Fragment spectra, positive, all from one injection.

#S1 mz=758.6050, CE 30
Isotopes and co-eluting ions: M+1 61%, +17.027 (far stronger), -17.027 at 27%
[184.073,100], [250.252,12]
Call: Fragment formulas: 250.252 C17H32N+, 184.073 C5H15NO4P+. Tentative composition C43H85NO7P+. (p = 0.87). RT = 14.3 min

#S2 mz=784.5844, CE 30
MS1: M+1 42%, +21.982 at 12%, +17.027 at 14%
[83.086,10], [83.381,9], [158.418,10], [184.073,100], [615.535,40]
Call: Assigned ions: 615.535 C40H71O4+, 184.073 C5H15NO4P+, 83.086 C6H11+. Likely formula C44H82NO8P ([M+H]+, ion C44H83NO8P+). (p = 0.78). RT = 13.8 min

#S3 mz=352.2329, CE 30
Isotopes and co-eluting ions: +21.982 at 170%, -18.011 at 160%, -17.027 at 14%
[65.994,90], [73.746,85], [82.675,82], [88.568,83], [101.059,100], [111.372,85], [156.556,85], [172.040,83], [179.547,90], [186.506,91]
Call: Composition C16H34NO7+; not identified further. This ion alone may not settle the call. Much of the strong signal is not assigned to this ion. RT = 14.0 min

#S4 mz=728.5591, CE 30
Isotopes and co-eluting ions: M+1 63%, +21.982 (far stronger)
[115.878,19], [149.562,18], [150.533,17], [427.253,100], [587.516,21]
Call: Tentative composition C41H79NO7P+. This scan alone may not settle the call. RT = 13.9 min

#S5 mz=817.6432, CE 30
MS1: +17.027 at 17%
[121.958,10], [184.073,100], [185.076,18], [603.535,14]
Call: Fragment formulas: 603.535 C39H71O4+, 184.073 C5H15NO4P+. Tentative composition C45H90N2O8P+. RT = 13.6 min

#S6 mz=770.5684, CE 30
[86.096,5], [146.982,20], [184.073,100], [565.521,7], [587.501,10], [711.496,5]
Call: Likely formula C43H80NO8P ([M+H]+, ion C43H81NO8P+). This scan alone may not settle the call. (p = 0.90) The spectrum may be mixed. RT = 13.9 min

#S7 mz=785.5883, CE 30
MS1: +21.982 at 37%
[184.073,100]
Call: Composition C44H83NO8P+; not identified further. The selected precursor is its M+1 isotope peak. (p = 0.97). RT = 13.7 min

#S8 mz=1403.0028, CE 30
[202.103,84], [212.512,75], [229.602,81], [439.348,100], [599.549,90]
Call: Tentative composition C72H132N13O14+. This scan alone may not settle the call. Much of the strong signal is not assigned to this ion. RT = 14.2 min

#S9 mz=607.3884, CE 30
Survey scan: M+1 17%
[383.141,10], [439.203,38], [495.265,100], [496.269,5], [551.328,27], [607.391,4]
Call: Peaks explained: 551.328 C34H48O4P+, 495.265 C30H40O4P+, 439.203 C26H32O4P+, 383.141 C22H24O4P+. Likely formula C38H55O4P ([M+H]+, ion C38H56O4P+). (p = 0.88). RT = 14.2 min.
Possible structures for C38H55O4P [M+H]+ (probability): CC(C)(C)c1ccc(OP(=O)(Oc2ccc(C(C)(C)C)cc2C(C)(C)C)Oc2ccc(C(C)(C)C)cc2C(C)(C)C)cc1 (in silico): 0.16; (2-tert-butylphenyl) bis(2,4-ditert-butylphenyl) phosphate, CC(C)(C)c1ccc(OP(=O)(Oc2ccccc2C(C)(C)C)Oc2ccc(C(C)(C)C)cc2C(C)(C)C)c(C(C)(C)C)c1: 0.04; not listed: 0.80

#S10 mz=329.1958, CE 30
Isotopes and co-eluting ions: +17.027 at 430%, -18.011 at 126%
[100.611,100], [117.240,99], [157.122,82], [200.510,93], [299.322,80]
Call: Tentative composition C17H29O6+. This ion alone may not settle the call. Much of the strong signal is not assigned to this ion. RT = 14.0 min

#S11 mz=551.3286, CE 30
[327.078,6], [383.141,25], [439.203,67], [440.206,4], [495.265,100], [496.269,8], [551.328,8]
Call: Neutral losses: C4H8 to 495.265. [M+H]+ of C34H47O4P; best candidate, uncertain: bis(2,4-ditert-butylphenyl) phenyl phosphate, CC(C)(C)c1ccc(OP(=O)(Oc2ccccc2)Oc2ccc(C(C)(C)C)cc2C(C)(C)C)c(C(C)(C)C)c1. Class: Organic phosphoric acids and derivatives. (p = 0.55). RT = 14.2 min.
Possible structures for C34H47O4P [M+H]+ (probability): bis(2,4-ditert-butylphenyl) phenyl phosphate, CC(C)(C)c1ccc(OP(=O)(Oc2ccccc2)Oc2ccc(C(C)(C)C)cc2C(C)(C)C)c(C(C)(C)C)c1: 0.55; not listed: 0.45

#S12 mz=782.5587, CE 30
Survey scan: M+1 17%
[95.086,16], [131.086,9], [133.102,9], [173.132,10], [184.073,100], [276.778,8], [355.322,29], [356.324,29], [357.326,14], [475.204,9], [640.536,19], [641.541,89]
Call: By mass alone: 173.132 C13H17+, 95.086 C7H11+. RT = 13.9 min

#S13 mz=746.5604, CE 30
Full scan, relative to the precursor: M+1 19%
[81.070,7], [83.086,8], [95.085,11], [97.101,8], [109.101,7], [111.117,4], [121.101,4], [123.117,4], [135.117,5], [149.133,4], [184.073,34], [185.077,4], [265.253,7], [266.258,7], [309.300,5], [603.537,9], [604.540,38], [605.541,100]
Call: Neutral losses: C2H8NO4P to 605.541. By mass alone: 97.101 C7H13+, 95.085 C7H11+, 83.086 C6H11+. RT = 13.8 min

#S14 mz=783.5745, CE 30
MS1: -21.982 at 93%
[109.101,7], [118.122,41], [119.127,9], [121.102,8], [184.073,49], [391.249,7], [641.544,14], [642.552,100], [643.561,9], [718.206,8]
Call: By mass alone: 118.122 C6H16NO+, 109.101 C8H13+. RT = 14.3 min

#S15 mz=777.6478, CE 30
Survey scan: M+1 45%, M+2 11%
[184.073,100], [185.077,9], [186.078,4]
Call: Probably PC O-35:1, C43H86NO7P, as [M+NH4]+. (p = 0.72). RT = 14.1 min

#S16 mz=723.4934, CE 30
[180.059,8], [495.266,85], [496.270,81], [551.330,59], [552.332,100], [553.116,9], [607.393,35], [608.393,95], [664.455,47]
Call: Composition C39H73NaO8P+; not identified further. This ion alone may not settle the call. Much of the strong signal is not assigned to this ion. RT = 14.3 min

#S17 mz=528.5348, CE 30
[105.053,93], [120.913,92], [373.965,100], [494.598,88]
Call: Reads as inorganic or metal-containing ion. (p = 0.65) The spectrum may be mixed. RT = 14.1 min

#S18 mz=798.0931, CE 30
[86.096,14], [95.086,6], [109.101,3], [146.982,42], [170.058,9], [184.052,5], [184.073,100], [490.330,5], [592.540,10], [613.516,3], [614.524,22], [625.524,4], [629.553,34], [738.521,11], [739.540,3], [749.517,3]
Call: By mass alone: 95.086 C7H11+, 86.096 C5H12N+. The spectrum may be mixed. RT = 14.1 min

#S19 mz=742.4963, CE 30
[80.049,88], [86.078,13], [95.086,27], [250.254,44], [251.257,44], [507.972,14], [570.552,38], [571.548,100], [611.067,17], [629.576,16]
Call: By mass alone: 95.086 C7H11+, 80.049 C5H6N+. RT = 14.3 min

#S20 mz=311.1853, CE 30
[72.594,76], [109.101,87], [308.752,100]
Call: Tentative composition C17H27O5+. Possibly formed in the source. Much of the strong signal is not assigned to this ion. The spectrum may be mixed. RT = 14.0 min

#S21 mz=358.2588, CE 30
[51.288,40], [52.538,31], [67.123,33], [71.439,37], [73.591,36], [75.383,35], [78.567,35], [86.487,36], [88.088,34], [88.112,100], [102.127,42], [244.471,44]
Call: Tentative composition C19H36NO5+. This scan alone may not settle the call. Much of the strong signal is not assigned to this ion. The spectrum may be mixed. RT = 13.6 min

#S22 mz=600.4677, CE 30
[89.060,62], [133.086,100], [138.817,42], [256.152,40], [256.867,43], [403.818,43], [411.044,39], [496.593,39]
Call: Peaks explained: 133.086 C6H13O3+, 89.060 C4H9O2+. [M+NH4]+ of C30H62O10; a weak lead is Polidocanol, CCCCCCCCCCCCOCCOCCOCCOCCOCCOCCOCCOCCOCCO or something close to it. Much of the strong signal is not assigned to this ion. RT = 13.8 min

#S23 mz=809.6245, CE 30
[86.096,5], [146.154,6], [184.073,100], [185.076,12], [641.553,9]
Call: Tentative composition C47H87NO7P+. RT = 14.2 min

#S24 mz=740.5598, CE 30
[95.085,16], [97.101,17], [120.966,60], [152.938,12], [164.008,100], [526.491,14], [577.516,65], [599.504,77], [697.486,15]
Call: By mass alone: 97.101 C7H13+, 95.085 C7H11+. The spectrum may be mixed. RT = 13.8 min

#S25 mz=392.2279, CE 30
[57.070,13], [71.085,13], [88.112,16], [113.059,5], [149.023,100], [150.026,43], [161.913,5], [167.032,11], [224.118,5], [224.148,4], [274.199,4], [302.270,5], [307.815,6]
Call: Tentative composition C18H34NO8+. This ion alone may not settle the call. (p = 0.73) The spectrum may be mixed. RT = 13.6 min

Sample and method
Species: Caenorhabditis elegans
Instrument: Thermo Orbitrap ID-X Tribrid
Genotype: wild type
Medium: NGM plates with OP50, 51 mM NaCl
Method: positive mode lipidomics, C18
Time: day 1 adult
Material: whole worms (day 1 adults)
This injection: sample source: C.Elegans tissue
Project: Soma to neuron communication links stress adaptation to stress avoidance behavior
